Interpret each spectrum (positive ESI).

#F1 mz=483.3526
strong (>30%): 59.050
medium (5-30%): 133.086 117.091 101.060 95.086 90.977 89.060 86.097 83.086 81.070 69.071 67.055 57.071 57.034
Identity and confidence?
[M+H]+ of C24H50O9; probably PPG (8), CC(O)COC(C)COC(C)COC(C)COC(C)COC(C)COC(C)COC(C)CO or a near isomer. Likely class: Organooxygen compounds. Retention time: 61.4 min.
Annotated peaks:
- 133.086 C6H13O3+
- 117.091 C6H13O2+
- 101.060 C5H9O2+
- 95.086 C7H11+
- 89.060 C4H9O2+
- 83.086 C6H11+
- 81.070 C6H9+
- 69.071 C5H9+
- 67.055 C5H7+
- 59.050 C3H7O+
- 57.071 C4H9+
- 57.034 C3H5O+
Chance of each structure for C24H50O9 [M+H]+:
- PPG (8), CC(O)COC(C)COC(C)COC(C)COC(C)COC(C)COC(C)COC(C)CO 21%
- CC(O)COC(C)COC(C)COC(C)COCC(C)OCC(C)OCC(C)OCC(C)O 13%
- other 66%

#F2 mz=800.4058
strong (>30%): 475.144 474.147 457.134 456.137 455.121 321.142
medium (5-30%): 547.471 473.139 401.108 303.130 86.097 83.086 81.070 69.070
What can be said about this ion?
Low-mass fragments fit 86.097 C5H12N+, 83.086 C6H11+, 81.070 C6H9+, 69.070 C5H9+. Retention time: 61.4 min.

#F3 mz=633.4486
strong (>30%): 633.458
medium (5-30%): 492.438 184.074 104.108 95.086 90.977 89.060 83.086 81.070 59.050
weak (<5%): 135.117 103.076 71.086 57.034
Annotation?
Low-mass fragments fit 135.117 C10H15+, 104.108 C5H14NO+, 103.076 C5H11O2+, 95.086 C7H11+, 89.060 C4H9O2+, 83.086 C6H11+, 81.070 C6H9+, 71.086 C5H11+. Possible markers: 104.108 (choline), 89.060 (polyethylene glycol unit). Retention time: 61.4 min.

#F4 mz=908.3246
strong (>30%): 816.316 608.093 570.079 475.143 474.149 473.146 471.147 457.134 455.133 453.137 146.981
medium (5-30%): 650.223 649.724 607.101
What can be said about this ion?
Not annotated. Retention time: 61.5 min.

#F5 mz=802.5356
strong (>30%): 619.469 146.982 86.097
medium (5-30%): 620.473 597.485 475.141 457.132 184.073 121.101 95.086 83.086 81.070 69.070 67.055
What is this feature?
Tentative composition C44H78NNaO8P+. Likely class: Glycerophospholipids. Retention time: 61.5 min.
Annotated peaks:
- 619.469 C32H69NaO7P+
- 146.982 C2H5NaO4P+
- 121.101 C9H13+
- 95.086 C7H11+
- 86.097 C5H12N+
- 83.086 C6H11+
- 81.070 C6H9+
- 69.070 C5H9+
- 67.055 C5H7+

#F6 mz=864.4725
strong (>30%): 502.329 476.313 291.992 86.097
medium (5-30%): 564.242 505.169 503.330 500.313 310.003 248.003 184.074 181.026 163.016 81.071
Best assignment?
Low-mass fragments fit 86.097 C5H12N+, 81.071 C6H9+. Retention time: 61.5 min.

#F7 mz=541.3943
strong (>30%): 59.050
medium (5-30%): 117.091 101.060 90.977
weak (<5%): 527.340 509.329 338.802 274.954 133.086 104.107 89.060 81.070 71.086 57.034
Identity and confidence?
Likely PPG (9), CC(O)COC(C)COC(C)COC(C)COC(C)COC(C)COC(C)COC(C)COC(C)CO (C27H56O10, [M+H]+). Likely class: Organooxygen compounds. Retention time: 61.5 min.
Annotated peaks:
- 117.091 C6H13O2+
- 101.060 C5H9O2+
- 89.060 C4H9O2+ (*COC(C)CO)
- 59.050 C3H7O+
Chance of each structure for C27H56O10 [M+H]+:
- PPG (9), CC(O)COC(C)COC(C)COC(C)COC(C)COC(C)COC(C)COC(C)COC(C)CO 71%
- other 29%

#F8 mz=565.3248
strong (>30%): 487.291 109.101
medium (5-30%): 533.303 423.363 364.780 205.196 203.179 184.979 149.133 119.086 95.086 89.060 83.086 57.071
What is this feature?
Low-mass fragments fit 149.133 C11H17+, 119.086 C9H11+, 109.101 C8H13+, 95.086 C7H11+, 89.060 C4H9O2+, 83.086 C6H11+. Possible markers: 89.060 (polyethylene glycol unit). Tentative formulas, best first: C26H50N2O9P+ (score 0.30, explains 70%). Retention time: 61.5 min.

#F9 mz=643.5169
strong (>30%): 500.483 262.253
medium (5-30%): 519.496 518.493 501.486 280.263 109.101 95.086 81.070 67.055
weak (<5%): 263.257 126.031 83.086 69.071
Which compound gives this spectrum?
Tentatively CCCCCCCCCC=CCCC=CC(O)C(COP(=O)(O)CCN)NC(=O)CCCCCCCCCCCCCCC or a related isomer (C36H71N2O5P, [M+H]+). Likely class: Sphingolipids. Retention time: 61.5 min.
Annotated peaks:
- 518.493 C34H64NO2+
- 500.483 C34H62NO+
- 280.263 C18H34NO+
- 109.101 C8H13+
- 95.086 C7H11+
- 83.086 C6H11+
- 81.070 C6H9+
- 69.071 C5H9+
- 67.055 C5H7+
Chance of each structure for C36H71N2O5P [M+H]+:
- CCCCCCCCCC=CCCC=CC(O)C(COP(=O)(O)CCN)NC(=O)CCCCCCCCCCCCCCC 28%
- other 72%

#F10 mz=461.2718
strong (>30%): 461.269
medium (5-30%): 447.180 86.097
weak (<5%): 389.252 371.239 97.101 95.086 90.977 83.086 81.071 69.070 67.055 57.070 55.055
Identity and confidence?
Low-mass fragments fit 97.101 C7H13+, 95.086 C7H11+, 86.097 C5H12N+, 83.086 C6H11+, 81.071 C6H9+, 69.070 C5H9+, 67.055 C5H7+, 57.070 C4H9+, 55.055 C4H7+. Retention time: 61.5 min.

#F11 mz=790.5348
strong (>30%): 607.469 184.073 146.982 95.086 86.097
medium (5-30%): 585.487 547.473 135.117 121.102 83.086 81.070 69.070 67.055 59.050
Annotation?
C43H78NNaO8P+; most likely C43H78NO8P as [M+Na]+. No structure assigned. Likely class: Glycerophospholipids. Retention time: 61.5 min.
Annotated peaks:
- 585.487 C36H66NaO4+
- 146.982 C2H5NaO4P+
- 135.117 C10H15+
- 121.102 C9H13+
- 95.086 C7H11+
- 86.097 C5H12N+
- 83.086 C6H11+
- 81.070 C6H9+
- 69.070 C5H9+
- 67.055 C5H7+
- 59.050 C3H7O+

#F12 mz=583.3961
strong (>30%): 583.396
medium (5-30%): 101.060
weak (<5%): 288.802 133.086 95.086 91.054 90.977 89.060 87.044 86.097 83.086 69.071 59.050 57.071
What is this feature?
Tentative formulas, best first: C29H60O9P+ (score 0.57, explains 74%); C34H56NaO6+ (score 0.13, explains 74%). The first would be C29H59O9P as [M+H]+. Under C29H60O9P+: fragment formulas: 133.086 C6H13O3+, 101.060 C5H9O2+, 95.086 C7H11+, 91.054 C7H7+, 89.060 C4H9O2+, 87.044 C4H7O2+, 83.086 C6H11+, 69.071 C5H9+, 59.050 C3H7O+, 57.071 C4H9+. Retention time: 61.5 min.

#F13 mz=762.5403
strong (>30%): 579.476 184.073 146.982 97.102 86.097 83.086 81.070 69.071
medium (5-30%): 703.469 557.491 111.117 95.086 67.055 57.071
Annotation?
C42H78NNaO7P+; most likely C42H78NO7P as [M+Na]+. No structure assigned. Likely class: Glycerophospholipids. Retention time: 61.5 min.
Annotated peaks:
- 703.469 C39H69NaO7P+ (loss of C3H9N)
- 557.491 C35H66NaO3+
- 146.982 C2H5NaO4P+
- 111.117 C8H15+
- 97.102 C7H13+
- 95.086 C7H11+
- 86.097 C5H12N+
- 83.086 C6H11+
- 81.070 C6H9+
- 69.071 C5H9+
- 67.055 C5H7+
- 57.071 C4H9+

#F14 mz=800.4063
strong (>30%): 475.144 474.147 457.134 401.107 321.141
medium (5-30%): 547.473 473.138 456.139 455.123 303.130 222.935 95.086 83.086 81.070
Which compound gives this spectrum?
Low-mass fragments fit 95.086 C7H11+, 83.086 C6H11+, 81.070 C6H9+. Retention time: 61.5 min.

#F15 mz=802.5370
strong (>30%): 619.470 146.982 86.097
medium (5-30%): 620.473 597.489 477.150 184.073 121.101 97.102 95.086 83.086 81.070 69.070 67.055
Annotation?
Tentative composition C44H78NNaO8P+. Likely class: Glycerophospholipids. Retention time: 61.6 min.
Annotated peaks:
- 597.489 C39H65O4+
- 146.982 C2H5NaO4P+
- 121.101 C9H13+
- 97.102 C7H13+
- 95.086 C7H11+
- 86.097 C5H12N+
- 83.086 C6H11+
- 81.070 C6H9+
- 69.070 C5H9+
- 67.055 C5H7+

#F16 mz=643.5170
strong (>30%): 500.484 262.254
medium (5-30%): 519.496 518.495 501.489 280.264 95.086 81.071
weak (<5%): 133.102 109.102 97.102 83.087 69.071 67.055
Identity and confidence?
Tentatively CCCCCCCCCC=CCCC=CC(O)C(COP(=O)(O)CCN)NC(=O)CCCCCCCCCCCCCCC or a related isomer (C36H71N2O5P, [M+H]+). Likely class: Sphingolipids. Retention time: 61.6 min.
Annotated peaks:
- 518.495 C34H64NO2+
- 500.484 C34H62NO+
- 280.264 C18H34NO+
- 262.254 C18H32N+
- 109.102 C8H13+
- 95.086 C7H11+
- 83.087 C6H11+
- 81.071 C6H9+
- 69.071 C5H9+
- 67.055 C5H7+
Chance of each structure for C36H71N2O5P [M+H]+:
- CCCCCCCCCC=CCCC=CC(O)C(COP(=O)(O)CCN)NC(=O)CCCCCCCCCCCCCCC 28%
- other 72%

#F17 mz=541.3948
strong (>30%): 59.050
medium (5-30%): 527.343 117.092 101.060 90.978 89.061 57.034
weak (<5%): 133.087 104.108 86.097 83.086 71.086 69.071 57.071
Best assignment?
Tentatively PPG (9), CC(O)COC(C)COC(C)COC(C)COC(C)COC(C)COC(C)COC(C)COC(C)CO (C27H56O10, [M+H]+). Likely class: Organooxygen compounds. This scan alone may not settle the call. Retention time: 61.6 min.
Annotated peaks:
- 117.092 C6H13O2+
- 101.060 C5H9O2+
- 89.061 C4H9O2+
- 59.050 C3H7O+
- 57.034 C3H5O+
Chance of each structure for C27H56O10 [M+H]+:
- PPG (9), CC(O)COC(C)COC(C)COC(C)COC(C)COC(C)COC(C)COC(C)COC(C)CO 68%
- other 32%

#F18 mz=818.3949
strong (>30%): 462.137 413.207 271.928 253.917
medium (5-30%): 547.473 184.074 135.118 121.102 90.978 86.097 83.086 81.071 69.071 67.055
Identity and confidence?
Low-mass fragments fit 135.118 C10H15+, 86.097 C5H12N+, 83.086 C6H11+. Retention time: 61.6 min.

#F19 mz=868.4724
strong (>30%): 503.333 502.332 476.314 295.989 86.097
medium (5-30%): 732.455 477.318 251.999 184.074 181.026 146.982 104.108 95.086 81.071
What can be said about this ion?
Low-mass fragments fit 104.108 C5H14NO+, 95.086 C7H11+. Possible markers: 104.108 (choline). Retention time: 61.6 min.

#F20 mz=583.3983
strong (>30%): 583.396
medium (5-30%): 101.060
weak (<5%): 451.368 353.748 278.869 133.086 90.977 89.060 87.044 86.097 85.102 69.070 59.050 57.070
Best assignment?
Low-mass fragments fit 101.060 C5H9O2+, 89.060 C4H9O2+, 87.044 C4H7O2+, 86.097 C5H12N+, 85.102 C6H13+, 69.070 C5H9+, 59.050 C3H7O+, 57.070 C4H9+. Retention time: 61.6 min.

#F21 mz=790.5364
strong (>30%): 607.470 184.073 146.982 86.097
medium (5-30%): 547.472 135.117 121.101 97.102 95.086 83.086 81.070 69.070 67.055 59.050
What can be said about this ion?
C43H78NNaO8P+; most likely C43H78NO8P as [M+Na]+. No structure assigned. Likely class: Glycerophospholipids. Retention time: 61.6 min.
Annotated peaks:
- 146.982 C2H5NaO4P+
- 135.117 C10H15+
- 121.101 C9H13+
- 97.102 C7H13+
- 95.086 C7H11+
- 86.097 C5H12N+
- 83.086 C6H11+
- 81.070 C6H9+
- 69.070 C5H9+
- 67.055 C5H7+
- 59.050 C3H7O+

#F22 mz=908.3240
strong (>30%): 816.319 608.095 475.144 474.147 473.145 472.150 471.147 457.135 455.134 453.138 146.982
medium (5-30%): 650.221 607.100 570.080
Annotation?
Unassigned. Retention time: 61.6 min.

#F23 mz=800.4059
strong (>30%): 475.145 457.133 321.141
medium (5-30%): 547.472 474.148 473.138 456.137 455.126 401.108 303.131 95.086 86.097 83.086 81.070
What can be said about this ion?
Low-mass fragments fit 95.086 C7H11+, 86.097 C5H12N+, 83.086 C6H11+, 81.070 C6H9+. Retention time: 61.6 min.

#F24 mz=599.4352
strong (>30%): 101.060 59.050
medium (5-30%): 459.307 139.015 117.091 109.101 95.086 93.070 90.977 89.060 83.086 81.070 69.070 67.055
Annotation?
Tentatively CC(O)COC(C)COC(C)COC(C)COC(C)COCC(C)OCC(C)OCC(C)OCC(C)OCC(C)O or a related isomer (C30H62O11, [M+H]+). Likely class: Organooxygen compounds. Retention time: 61.6 min.
Annotated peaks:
- 117.091 C6H13O2+
- 109.101 C8H13+
- 101.060 C5H9O2+
- 95.086 C7H11+
- 93.070 C7H9+
- 89.060 C4H9O2+
- 83.086 C6H11+
- 81.070 C6H9+
- 69.070 C5H9+
- 67.055 C5H7+
- 59.050 C3H7O+
Chance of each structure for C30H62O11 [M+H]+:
- PPG (10), CC(O)COC(C)COC(C)COC(C)COC(C)COC(C)COC(C)COC(C)COC(C)COC(C)CO 30%
- CC(O)COC(C)COC(C)COC(C)COC(C)COCC(C)OCC(C)OCC(C)OCC(C)OCC(C)O 13%
- other 57%

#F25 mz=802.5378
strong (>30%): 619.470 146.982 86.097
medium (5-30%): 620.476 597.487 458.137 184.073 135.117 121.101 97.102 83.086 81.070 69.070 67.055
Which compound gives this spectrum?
Tentative composition C44H78NNaO8P+. Likely class: Glycerophospholipids. Retention time: 61.7 min.
Annotated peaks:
- 146.982 C2H5NaO4P+
- 135.117 C10H15+
- 121.101 C9H13+
- 97.102 C7H13+
- 86.097 C5H12N+
- 83.086 C6H11+
- 81.070 C6H9+
- 69.070 C5H9+
- 67.055 C5H7+

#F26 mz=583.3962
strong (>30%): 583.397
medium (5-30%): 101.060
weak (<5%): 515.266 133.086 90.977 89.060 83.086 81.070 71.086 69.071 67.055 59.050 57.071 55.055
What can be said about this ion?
Low-mass fragments fit 133.086 C6H13O3+, 101.060 C5H9O2+, 89.060 C4H9O2+, 83.086 C6H11+, 81.070 C6H9+, 71.086 C5H11+, 69.071 C5H9+, 59.050 C3H7O+. Retention time: 61.7 min.

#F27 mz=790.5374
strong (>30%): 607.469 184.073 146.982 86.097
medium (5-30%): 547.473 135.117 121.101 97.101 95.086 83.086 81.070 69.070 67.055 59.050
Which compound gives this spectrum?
C43H78NNaO8P+; most likely C43H78NO8P as [M+Na]+. No structure assigned. Likely class: Glycerophospholipids. Retention time: 61.7 min.
Annotated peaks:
- 146.982 C2H5NaO4P+
- 135.117 C10H15+
- 121.101 C9H13+
- 97.101 C7H13+
- 95.086 C7H11+
- 86.097 C5H12N+
- 83.086 C6H11+
- 81.070 C6H9+
- 69.070 C5H9+
- 67.055 C5H7+
- 59.050 C3H7O+

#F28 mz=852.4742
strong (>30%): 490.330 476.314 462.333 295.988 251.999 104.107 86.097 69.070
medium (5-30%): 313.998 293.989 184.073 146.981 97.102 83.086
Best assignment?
Low-mass fragments fit 104.107 C5H14NO+, 97.102 C7H13+, 86.097 C5H12N+, 83.086 C6H11+, 69.070 C5H9+. Possible markers: 104.107 (choline). Retention time: 61.7 min.

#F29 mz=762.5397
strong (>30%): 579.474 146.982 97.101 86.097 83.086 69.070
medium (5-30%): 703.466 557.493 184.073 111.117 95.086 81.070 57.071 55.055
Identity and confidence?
C42H78NNaO7P+; most likely C42H78NO7P as [M+Na]+. No structure assigned. Likely class: Glycerophospholipids. Retention time: 61.7 min.
Annotated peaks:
- 146.982 C2H5NaO4P+
- 111.117 C8H15+
- 97.101 C7H13+
- 95.086 C7H11+
- 86.097 C5H12N+
- 83.086 C6H11+
- 81.070 C6H9+
- 69.070 C5H9+
- 57.071 C4H9+
- 55.055 C4H7+

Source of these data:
Species: Bathymodiolus brooksi
Mass spectrometer: Q Exactive
Preparation in this study: Gill tissue extracted for lipids and secondary metabolites; LC-MS/MS on a Q Exactive.
Material: gill tissue
Data set: Bathymodiolus comp
MassIVE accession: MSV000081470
